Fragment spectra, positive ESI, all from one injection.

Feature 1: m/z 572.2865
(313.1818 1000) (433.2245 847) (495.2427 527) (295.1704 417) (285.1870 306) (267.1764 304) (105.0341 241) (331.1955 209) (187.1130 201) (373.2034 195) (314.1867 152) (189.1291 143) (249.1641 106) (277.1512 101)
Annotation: Composition C31H42NO9+; not identified further. A better scan would help confirm this. RT = 6.3 min

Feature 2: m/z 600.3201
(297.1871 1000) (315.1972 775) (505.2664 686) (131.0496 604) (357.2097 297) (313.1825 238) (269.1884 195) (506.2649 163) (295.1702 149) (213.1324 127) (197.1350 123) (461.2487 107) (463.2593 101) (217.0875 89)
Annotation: Main product ions: 357.2097 C15H33O9+, 269.1884 C19H25O+, 131.0496 C9H7O+. Composition C33H46NO9+; not identified further. RT = 6.6 min

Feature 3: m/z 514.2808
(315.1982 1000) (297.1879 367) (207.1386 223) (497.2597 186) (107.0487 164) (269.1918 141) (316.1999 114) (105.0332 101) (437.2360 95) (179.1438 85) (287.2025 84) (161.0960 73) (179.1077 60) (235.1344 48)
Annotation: Tentative composition C29H40NO7+. Another ion of the same compound would help confirm this. RT = 6.2 min

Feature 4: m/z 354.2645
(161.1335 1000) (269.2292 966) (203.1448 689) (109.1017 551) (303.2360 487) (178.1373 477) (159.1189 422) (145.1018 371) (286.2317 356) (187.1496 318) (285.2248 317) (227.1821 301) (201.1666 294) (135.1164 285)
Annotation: Assigned ions: 145.1018 C11H13+, 135.1164 C10H15+, 109.1017 C8H13+. Tentative composition C20H36NO4+. RT = 6.6 min

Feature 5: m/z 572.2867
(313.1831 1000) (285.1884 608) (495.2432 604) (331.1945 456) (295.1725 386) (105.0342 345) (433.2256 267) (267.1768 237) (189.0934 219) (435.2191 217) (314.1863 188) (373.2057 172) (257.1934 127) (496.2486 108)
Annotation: Tentative composition C31H42NO9+. RT = 6.6 min

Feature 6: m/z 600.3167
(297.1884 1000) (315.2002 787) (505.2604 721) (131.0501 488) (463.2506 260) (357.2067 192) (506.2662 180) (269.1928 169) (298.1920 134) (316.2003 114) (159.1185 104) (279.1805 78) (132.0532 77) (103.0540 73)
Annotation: Fragments: 357.2067 C22H29O4+, 279.1805 C13H27O6+, 103.0540 C8H7+. Composition C33H46NO9+; not identified further. RT = 6.4 min

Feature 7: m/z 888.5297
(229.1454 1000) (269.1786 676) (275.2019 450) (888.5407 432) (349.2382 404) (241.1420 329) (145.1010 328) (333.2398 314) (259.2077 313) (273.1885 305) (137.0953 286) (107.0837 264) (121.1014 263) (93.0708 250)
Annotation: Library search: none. No confident formula. Small ions: 145.1010 C11H13+. RT = 6.3 min

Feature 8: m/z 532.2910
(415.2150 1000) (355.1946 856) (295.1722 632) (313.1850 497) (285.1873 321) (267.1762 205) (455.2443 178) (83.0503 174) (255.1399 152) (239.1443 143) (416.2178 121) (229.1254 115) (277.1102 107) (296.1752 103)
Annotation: Tentative composition C29H42NO8+. Another ion of the same compound would help confirm this. RT = 6.4 min

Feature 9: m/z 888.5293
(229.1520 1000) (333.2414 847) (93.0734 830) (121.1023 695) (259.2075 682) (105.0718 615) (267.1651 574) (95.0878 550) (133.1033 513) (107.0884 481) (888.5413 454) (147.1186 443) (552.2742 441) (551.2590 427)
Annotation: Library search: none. No confident formula. RT = 6.6 min

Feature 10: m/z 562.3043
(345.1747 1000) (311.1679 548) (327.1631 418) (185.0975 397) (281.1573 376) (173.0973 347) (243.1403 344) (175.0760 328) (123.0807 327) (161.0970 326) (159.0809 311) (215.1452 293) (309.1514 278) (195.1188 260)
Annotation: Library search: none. No confident formula. Small ions: 123.0807 C8H11O+. RT = 6.8 min

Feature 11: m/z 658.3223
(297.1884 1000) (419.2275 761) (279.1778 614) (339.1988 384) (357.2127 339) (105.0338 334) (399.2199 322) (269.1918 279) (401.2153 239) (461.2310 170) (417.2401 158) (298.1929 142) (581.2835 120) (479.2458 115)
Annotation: Tentative composition C35H48NO11+. Another ion of the same compound would help confirm this. RT = 6.7 min

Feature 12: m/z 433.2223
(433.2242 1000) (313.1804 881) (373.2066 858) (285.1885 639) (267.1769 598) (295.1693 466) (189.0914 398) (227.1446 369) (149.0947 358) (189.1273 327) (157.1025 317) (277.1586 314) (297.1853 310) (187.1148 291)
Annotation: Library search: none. No confident formula. RT = 6.3 min

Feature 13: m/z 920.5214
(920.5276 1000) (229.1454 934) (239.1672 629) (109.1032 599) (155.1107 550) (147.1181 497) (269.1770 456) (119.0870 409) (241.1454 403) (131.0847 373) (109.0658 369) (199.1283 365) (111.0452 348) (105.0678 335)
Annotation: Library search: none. No confident formula. Small ions: 131.0847 C10H11+. RT = 6.4 min

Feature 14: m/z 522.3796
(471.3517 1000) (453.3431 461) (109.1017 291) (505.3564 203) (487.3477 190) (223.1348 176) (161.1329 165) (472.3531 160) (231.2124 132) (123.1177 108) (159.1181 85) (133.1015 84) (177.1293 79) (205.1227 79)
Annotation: Composition C30H52NO6+; not identified further. A better scan would help confirm this. RT = 6.6 min

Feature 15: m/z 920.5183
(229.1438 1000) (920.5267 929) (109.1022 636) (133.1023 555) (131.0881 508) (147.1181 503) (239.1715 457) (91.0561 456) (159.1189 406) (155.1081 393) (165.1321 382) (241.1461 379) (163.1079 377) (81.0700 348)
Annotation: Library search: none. No confident formula. Small ions: 81.0700 C6H9+. RT = 6.6 min

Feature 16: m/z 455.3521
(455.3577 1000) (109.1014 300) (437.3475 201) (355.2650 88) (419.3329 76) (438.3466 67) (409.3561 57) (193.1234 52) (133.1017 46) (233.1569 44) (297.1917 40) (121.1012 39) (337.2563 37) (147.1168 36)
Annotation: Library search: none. No confident formula. Small ions: 147.1168 C11H15+, 109.1014 C8H13+. RT = 6.7 min

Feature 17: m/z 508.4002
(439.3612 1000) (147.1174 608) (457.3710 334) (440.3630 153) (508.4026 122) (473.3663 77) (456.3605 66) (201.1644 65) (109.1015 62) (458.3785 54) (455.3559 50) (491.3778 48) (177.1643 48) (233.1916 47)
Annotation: Composition C30H54NO5+; not identified further. A better scan would help confirm this. RT = 6.4 min

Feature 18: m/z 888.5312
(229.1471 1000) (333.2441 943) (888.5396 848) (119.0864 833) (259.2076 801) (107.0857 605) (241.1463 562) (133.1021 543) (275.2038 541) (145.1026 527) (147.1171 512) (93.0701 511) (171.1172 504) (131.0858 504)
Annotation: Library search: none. No confident formula. Small ions: 171.1172 C13H15+, 147.1171 C11H15+, 131.0858 C10H11+, 107.0857 C8H11+, 93.0701 C7H9+. RT = 6.8 min

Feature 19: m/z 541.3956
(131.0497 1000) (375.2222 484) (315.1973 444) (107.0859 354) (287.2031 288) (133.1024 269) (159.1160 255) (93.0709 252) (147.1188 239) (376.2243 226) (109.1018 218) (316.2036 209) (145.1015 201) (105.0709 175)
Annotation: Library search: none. No confident formula. Small ions: 159.1160 C12H15+, 145.1015 C11H13+, 107.0859 C8H11+. RT = 6.6 min

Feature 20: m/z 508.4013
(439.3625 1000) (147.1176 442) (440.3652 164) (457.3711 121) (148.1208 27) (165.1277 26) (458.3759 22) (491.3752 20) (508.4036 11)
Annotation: Composition C30H54NO5+; not identified further. A better scan would help confirm this. RT = 6.3 min

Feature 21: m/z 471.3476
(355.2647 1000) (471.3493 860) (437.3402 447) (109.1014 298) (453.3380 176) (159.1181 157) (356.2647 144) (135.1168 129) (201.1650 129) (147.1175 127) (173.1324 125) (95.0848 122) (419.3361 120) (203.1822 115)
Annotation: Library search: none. No confident formula. Small ions: 173.1324 C13H17+, 135.1168 C10H15+, 109.1014 C8H13+, 95.0848 C7H11+. RT = 6.3 min

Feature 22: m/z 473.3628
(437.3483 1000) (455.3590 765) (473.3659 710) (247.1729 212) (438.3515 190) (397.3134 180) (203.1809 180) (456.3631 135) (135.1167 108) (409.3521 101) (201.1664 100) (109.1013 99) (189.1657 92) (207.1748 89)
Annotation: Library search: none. No confident formula. Small ions: 135.1167 C10H15+, 109.1013 C8H13+. RT = 6.6 min

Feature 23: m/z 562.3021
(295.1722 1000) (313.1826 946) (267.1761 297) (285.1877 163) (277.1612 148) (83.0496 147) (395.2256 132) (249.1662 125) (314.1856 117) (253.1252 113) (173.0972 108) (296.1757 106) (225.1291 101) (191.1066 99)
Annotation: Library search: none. No confident formula. Small ions: 83.0496 C5H7O+. RT = 6.3 min

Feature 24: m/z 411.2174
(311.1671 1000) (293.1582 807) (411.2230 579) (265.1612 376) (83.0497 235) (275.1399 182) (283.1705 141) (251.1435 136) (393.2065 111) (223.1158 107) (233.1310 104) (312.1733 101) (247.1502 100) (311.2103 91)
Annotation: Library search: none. No confident formula. Precursor loses H2O to 393.2065. Small ions: 83.0497 C5H7O+. RT = 6.7 min

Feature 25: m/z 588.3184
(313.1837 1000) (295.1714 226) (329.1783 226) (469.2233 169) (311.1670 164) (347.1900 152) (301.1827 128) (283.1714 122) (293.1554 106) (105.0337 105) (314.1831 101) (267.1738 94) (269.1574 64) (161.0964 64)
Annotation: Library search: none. Formula candidates: C27H51NNaO9S+ (score 0.21, explains 97%). RT = 6.5 min

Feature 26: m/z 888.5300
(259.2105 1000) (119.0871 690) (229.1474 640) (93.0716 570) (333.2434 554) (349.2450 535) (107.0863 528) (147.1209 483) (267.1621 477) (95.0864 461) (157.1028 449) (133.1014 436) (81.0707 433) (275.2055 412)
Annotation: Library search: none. No confident formula. RT = 6.6 min

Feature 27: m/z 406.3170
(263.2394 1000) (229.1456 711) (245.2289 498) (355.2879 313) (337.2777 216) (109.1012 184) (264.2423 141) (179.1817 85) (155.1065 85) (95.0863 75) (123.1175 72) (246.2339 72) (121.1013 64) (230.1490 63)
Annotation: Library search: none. No confident formula. Small ions: 155.1065 C9H15O2+, 109.1012 C8H13+. RT = 6.5 min

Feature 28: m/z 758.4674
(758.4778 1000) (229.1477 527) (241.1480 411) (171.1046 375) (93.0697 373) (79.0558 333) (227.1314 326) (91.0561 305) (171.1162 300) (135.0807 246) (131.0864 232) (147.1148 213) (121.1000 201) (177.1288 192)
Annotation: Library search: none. No confident formula. Small ions: 171.1162 C13H15+, 135.0807 C9H11O+, 93.0697 C7H9+. RT = 6.8 min

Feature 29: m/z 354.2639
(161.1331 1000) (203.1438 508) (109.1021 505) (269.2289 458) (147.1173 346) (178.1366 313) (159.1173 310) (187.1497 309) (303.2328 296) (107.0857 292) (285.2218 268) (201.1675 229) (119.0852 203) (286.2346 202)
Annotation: Assigned ions: 161.1331 C12H17+, 159.1173 C12H15+, 147.1173 C11H15+, 107.0857 C8H11+. Tentative composition C20H36NO4+. RT = 6.4 min

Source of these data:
Species: Euphorbia segetalis
Instrument: Maxis II q-TOF
Preparation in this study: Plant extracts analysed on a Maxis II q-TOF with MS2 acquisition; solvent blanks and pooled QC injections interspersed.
Data set: Various plant parts
